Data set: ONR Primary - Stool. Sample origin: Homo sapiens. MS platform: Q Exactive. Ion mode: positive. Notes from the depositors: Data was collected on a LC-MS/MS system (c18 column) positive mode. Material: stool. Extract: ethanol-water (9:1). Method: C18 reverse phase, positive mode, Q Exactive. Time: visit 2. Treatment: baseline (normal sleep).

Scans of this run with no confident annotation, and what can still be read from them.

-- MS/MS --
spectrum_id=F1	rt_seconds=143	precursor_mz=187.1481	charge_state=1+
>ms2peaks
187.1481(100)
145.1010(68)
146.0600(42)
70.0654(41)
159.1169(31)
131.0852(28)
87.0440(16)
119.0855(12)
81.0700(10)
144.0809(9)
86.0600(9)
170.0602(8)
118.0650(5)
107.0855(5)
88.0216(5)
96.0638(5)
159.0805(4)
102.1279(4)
Mass differences fit C2H4 to 159.1169, C3H6 to 145.1010, C4H8 to 131.0852, C5H8 to 119.0855. Small ions: 159.1169 C12H15+, 145.1010 C11H13+, 131.0852 C10H11+, 119.0855 C9H11+, 107.0855 C8H11+, 81.0700 C6H9+.

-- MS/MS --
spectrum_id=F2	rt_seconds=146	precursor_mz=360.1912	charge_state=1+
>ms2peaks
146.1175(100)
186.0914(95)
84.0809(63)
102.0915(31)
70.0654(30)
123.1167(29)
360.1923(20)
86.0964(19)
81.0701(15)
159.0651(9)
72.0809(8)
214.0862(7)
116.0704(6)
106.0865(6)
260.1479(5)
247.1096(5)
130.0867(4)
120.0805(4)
Best ion formula, uncertain: C19H26N3O4+. (p = 0.55).
Fragment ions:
360.1923: C19H26N3O4+ (precursor)
214.0862: C13H12NO2+
186.0914: C12H12NO+
159.0651: C7H11O4+
146.1175: C7H16NO2+
130.0867: C6H12NO2+
123.1167: C9H15+
116.0704: C5H10NO2+
106.0865: C4H12NO2+
102.0915: C5H12NO+
86.0964: C5H12N+
84.0809: C5H10N+
81.0701: C6H9+
72.0809: C4H10N+
70.0654: C4H8N+

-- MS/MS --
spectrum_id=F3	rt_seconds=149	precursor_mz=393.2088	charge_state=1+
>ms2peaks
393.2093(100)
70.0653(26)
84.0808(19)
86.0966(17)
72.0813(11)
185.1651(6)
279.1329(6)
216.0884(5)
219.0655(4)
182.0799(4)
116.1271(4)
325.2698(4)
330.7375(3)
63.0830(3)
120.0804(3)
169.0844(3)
Small ions: 120.0804 C8H10N+, 86.0966 C5H12N+, 84.0808 C5H10N+, 72.0813 C4H10N+, 70.0653 C4H8N+.
